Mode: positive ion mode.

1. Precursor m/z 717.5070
233.1764 <7>
237.2222 <3>
251.1841 <3>
291.2190 <4>
313.1964 <8>
331.2081 <11>
332.2256 <3>
339.2880 <3>
365.3596 <4>
387.2339 <3>
389.2522 <19>
390.2587 <5>
425.3136 <4>
447.2933 <23>
448.2919 <6>
474.3491 <3>
480.2982 <3>
484.3571 <3>
505.3342 <18>
506.3364 <6>
545.3638 <3>
563.3755 <10>
564.3793 <6>
575.5040 <100> = C37H67O4+
576.5065 <36>
577.5170 <62> = C37H69O4+
578.5190 <24>
579.5265 <5>
619.3987 <5> = C32H60O9P+ (C7H14 lost)
621.4104 <9> = C32H62O9P+ (C7H12 lost)
622.4211 <9>
661.4396 <3>
677.4446 <4>
679.4542 <10>
680.4591 <4>
715.5534 <8>
Annotation: Likely formula C39H73O9P ([M+H]+, ion C39H74O9P+). RT = 557 s.
Possible structures for C39H73O9P [M+H]+ (probability): CCCCCCC=CCCCCCCCCCC(=O)OC(COC(=O)CCCCCCCC=CCCCCCC)COP(=O)(O)OCCO 0.37; Phosphatidyl ethanol, CCCCCCC=CCCCCCCCC(=O)OC(COC(=O)CCCCCCCC=CCCCCCCCC)COP(=O)(O)OCCO 0.35; not listed 0.28

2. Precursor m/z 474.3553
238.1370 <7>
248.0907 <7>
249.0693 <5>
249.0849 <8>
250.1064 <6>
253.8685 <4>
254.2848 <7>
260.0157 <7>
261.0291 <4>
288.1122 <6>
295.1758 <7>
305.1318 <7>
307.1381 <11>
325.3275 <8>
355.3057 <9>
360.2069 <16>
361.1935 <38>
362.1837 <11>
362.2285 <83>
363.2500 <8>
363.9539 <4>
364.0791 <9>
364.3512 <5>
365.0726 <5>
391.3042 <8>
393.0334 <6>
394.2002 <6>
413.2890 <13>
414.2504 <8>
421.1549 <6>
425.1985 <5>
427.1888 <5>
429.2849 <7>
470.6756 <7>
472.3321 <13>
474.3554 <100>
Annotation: Best ion formula, uncertain: C29H48NO4+. This scan alone may not settle the call. Some main peaks are unassigned, so the spectrum may be mixed. RT = 559 s

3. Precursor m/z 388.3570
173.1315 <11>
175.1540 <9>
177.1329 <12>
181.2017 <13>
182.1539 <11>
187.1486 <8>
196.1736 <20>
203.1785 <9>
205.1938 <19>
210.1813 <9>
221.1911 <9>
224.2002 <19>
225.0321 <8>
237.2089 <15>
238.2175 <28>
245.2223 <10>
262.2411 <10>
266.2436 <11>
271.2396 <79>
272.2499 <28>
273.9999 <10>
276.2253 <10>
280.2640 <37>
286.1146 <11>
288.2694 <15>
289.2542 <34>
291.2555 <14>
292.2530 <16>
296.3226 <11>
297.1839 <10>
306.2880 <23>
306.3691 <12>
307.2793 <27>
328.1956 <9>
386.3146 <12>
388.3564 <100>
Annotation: Best ion formula, uncertain: C26H46NO+. RT = 560 s

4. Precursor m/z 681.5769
213.1480 <12> = C12H21O3+
219.2136 <9>
268.8206 <15>
272.1547 <10> = C21H20+•
315.2750 <9>
323.3017 <9>
333.2901 <34> = C21H37N2O+
341.1320 <10>
351.2993 <100> = C21H39N2O2+
352.2867 <98> = C24H36N2+•
353.2856 <19>
365.3137 <9>
366.3616 <11>
367.3047 <10>
368.3358 <13>
369.3095 <73> = C21H41N2O3+
370.3117 <18>
371.3394 <9>
378.3116 <12> = C24H42O3+•
383.3236 <16>
384.3372 <12>
387.3205 <13> = C21H43N2O4+
396.3279 <9>
398.2628 <11>
413.2628 <22> = C21H37N2O6+
422.0268 <12>
441.2495 <9>
455.1986 <9>
461.3116 <10>
477.3168 <36>
643.0844 <9>
645.4791 <11>
678.4514 <29>
679.4422 <9>
679.5002 <12>
681.5742 <37> = C40H77N2O6+ (precursor)
Annotation: Best ion formula, uncertain: C40H77N2O6+. RT = 560 s

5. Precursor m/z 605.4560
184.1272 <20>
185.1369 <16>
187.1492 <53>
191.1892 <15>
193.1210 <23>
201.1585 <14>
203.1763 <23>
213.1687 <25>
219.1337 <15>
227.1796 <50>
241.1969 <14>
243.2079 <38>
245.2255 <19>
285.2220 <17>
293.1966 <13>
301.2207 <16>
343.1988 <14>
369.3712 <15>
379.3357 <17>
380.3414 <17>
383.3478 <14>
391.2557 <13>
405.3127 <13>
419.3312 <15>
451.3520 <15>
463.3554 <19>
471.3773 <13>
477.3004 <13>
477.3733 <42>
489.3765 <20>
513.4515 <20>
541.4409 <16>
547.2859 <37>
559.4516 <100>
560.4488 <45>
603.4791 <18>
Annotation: Composition C40H61O4+; not identified further. RT = 561 s

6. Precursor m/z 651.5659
225.1057 <7>
250.0705 <13>
251.1181 <9>
276.2029 <10>
279.1675 <8>
291.2225 <8>
309.2881 <11>
312.3166 <8>
333.0727 <8>
333.2851 <17>
334.2996 <13>
335.2885 <8> = C17H39N2O4+
336.2181 <13> = C19H30NO4+
351.3008 <100> = C21H39N2O2+
352.2842 <51> = C21H38NO3+
352.3482 <7>
364.1447 <8>
369.2500 <8>
369.3105 <48> = C21H41N2O3+
370.3005 <15>
370.3241 <9>
371.3058 <8>
380.2099 <11>
387.3235 <10>
397.3337 <18>
398.3466 <8>
447.2917 <9>
464.2610 <7>
520.3079 <8>
537.5045 <9> = C38H65O+
538.3371 <9>
581.3436 <8>
588.3903 <7>
648.4034 <16>
649.4220 <16>
651.5668 <18> = C39H75N2O5+ (precursor)
Annotation: Likely formula C39H74N2O5 ([M+H]+, ion C39H75N2O5+). Class: Carboxylic acids and derivatives. This scan alone may not settle the call. RT = 561 s.
Possible structures for C39H74N2O5 [M+H]+ (probability): CCCCCCCCC=CCCCCCCCC(=O)OC(CCCCCCCCCCCCC)CC(=O)NC(CCCN)C(=O)O (in silico) 0.07; CCCCCCCCC=CCCCCCCCC(=O)OC(CCCCCCCC)CCCCCCC(=O)NC(CCCN)C(=O)O 0.06; not listed 0.87

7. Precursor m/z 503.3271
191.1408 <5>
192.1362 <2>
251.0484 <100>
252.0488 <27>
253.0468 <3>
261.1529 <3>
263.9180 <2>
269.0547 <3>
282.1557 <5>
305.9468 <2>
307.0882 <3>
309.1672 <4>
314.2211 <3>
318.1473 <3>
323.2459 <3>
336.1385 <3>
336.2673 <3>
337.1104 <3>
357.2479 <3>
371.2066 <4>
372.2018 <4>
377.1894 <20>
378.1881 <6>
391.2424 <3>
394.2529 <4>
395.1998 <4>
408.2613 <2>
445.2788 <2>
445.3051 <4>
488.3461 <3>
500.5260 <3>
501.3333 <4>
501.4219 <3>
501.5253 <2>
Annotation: Best ion formula, uncertain: C30H48O4P+. This scan alone may not settle the call. RT = 563 s

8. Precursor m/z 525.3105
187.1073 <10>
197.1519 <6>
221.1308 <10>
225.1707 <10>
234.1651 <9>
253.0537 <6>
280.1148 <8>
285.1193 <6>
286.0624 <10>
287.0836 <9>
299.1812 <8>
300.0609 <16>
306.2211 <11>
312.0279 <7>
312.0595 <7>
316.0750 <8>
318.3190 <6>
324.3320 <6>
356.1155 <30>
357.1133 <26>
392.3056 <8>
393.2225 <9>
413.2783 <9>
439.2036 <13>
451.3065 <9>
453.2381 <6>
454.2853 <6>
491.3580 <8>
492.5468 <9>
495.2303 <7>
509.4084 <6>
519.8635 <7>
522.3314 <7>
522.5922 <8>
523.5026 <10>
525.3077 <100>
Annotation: Best ion formula, uncertain: C30H47NaO4P+. This ion alone may not settle the call. RT = 563 s

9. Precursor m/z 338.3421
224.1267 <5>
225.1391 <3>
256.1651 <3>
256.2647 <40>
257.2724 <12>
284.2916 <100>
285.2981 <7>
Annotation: Composition C22H44NO+; not identified further. This scan alone may not settle the call. Some main peaks are unassigned, so the spectrum may be mixed. RT = 564 s

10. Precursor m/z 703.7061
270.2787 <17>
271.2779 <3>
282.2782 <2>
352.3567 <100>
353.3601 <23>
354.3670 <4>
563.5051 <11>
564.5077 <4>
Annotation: The ion at 352.3567 would be the monomer if this is a proton-bound dimer. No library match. Candidate ion formulas, none certain: C46H91N2O2+ 0.25. RT = 565 s

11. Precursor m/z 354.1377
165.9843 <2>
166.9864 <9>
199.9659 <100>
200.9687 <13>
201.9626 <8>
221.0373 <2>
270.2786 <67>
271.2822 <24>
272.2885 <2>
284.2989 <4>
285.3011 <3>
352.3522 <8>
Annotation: Best ion formula, uncertain: C18H28NS3+. Some main peaks are unassigned, so the spectrum may be mixed. RT = 567 s

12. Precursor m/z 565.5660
237.1306 <2>
251.0432 <5>
281.2948 <18> = C18H37N2+
282.2789 <100> = C18H36NO+
283.2840 <19>
284.2869 <3>
289.0867 <2>
299.3037 <11>
309.3268 <12> = C20H41N2+
310.3101 <79> = C20H40NO+
311.3172 <9>
312.3199 <5>
327.3357 <12> = C20H43N2O+
328.3369 <4>
356.1131 <2>
525.3063 <3>
563.3671 <2>
Annotation: Likely N-[2-(hexadecanoylamino)ethyl]octadecanamide, CCCCCCCCCCCCCCCCCC(=O)NCCNC(=O)CCCCCCCCCCCCCCC or a close isomer (C36H72N2O2, [M+H]+). RT = 569 s.
Possible structures for C36H72N2O2 [M+H]+ (probability): N-[2-(hexadecanoylamino)ethyl]octadecanamide, CCCCCCCCCCCCCCCCCC(=O)NCCNC(=O)CCCCCCCCCCCCCCC 0.72; not listed 0.28

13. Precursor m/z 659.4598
223.1438 <8> = C12H19N2O2+
239.0912 <5> = C12H15O5+
244.1419 <3>
258.1038 <4> = C19H14O+•
269.1474 <4> = C11H22N2NaO4+
270.1568 <4> = C13H22N2O4+•
313.1566 <3>
314.1872 <5>
333.1459 <5>
334.1335 <8>
335.2045 <10> = C16H31O7+
346.0906 <3>
353.2030 <5> = C16H30N2NaO5+
359.2131 <4> = C24H27N2O+
360.2569 <3>
363.2650 <5>
382.2815 <5>
417.2743 <9> = C24H37N2O4+
418.2769 <4>
439.2054 <3>
443.3185 <6>
445.2626 <4>
446.2502 <4> = C23H37NNaO6+
465.3349 <9> = C29H46NaO3+
466.3306 <5> = C28H45NNaO3+
487.3154 <12> = C26H44N2NaO5+
547.3312 <20>
548.3369 <4>
548.3759 <5>
577.4609 <12>
578.4603 <7>
579.4738 <5> = C34H63N2O5+ (C2HNaO2 lost)
599.4422 <36> = C36H59N2O5+ (H5NaO2 lost)
600.4426 <10>
601.4435 <9> = C35H62NaO6+ (CH2N2O lost)
659.4591 <100> = C36H64N2NaO7+ (precursor)
Annotation: Likely formula C36H64N2O7 ([M+Na]+, ion C36H64N2NaO7+). This scan alone may not settle the call. RT = 570 s

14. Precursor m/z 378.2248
206.1084 <1>
221.1216 <4>
239.0862 <2>
249.1538 <3>
250.1582 <2> = C18H20N+
264.1747 <6> = C19H22N+
265.1816 <7> = C19H23N+•
281.1335 <1>
284.1408 <1>
292.1122 <1>
298.1585 <2>
307.1365 <2>
318.1402 <1>
320.1453 <26> = C21H22NS+ (C4H10 lost)
321.1497 <5>
322.1540 <1>
334.1630 <1>
335.1713 <1>
345.2423 <2>
346.2481 <1>
348.1721 <1>
361.1929 <2>
363.2009 <36> = C24H29NS+•
364.2055 <10>
365.2025 <3>
376.2625 <1>
378.2242 <100> = C25H32NS+ (precursor)
Annotation: Likely formula C25H31NS ([M+H]+, ion C25H32NS+). RT = 572 s

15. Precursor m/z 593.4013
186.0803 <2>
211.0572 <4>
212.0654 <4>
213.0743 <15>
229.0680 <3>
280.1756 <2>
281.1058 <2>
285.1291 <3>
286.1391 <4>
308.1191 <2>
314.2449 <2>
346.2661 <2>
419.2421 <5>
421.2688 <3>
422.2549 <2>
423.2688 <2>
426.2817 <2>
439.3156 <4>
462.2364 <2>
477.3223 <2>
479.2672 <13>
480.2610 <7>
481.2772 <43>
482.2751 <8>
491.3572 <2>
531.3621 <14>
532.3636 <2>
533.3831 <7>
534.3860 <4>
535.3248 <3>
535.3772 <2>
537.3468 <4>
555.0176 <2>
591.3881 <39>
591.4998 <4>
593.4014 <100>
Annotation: Likely formula C32H58O8 ([M+Na]+, ion C32H58NaO8+). RT = 575 s

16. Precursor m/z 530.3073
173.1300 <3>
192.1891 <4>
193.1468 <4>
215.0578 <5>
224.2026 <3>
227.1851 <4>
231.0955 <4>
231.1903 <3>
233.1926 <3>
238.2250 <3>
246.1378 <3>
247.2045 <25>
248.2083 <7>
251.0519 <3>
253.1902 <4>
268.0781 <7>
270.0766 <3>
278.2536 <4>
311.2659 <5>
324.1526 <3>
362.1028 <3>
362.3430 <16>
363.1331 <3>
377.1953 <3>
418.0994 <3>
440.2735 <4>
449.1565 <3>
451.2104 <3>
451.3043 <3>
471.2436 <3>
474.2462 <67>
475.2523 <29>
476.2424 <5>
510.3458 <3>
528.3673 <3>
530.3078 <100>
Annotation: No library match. Candidate ion formulas, none certain: C25H44N3O9+ 0.15. Precursor loses C4H8 to 474.2462. RT = 575 s

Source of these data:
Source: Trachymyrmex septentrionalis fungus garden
Mass spectrometer: maXis
Sample: method: C18 reversed phase, ESI, maXis Q-TOF; extract: dichloromethane/methanol; material: fungus garden
Title: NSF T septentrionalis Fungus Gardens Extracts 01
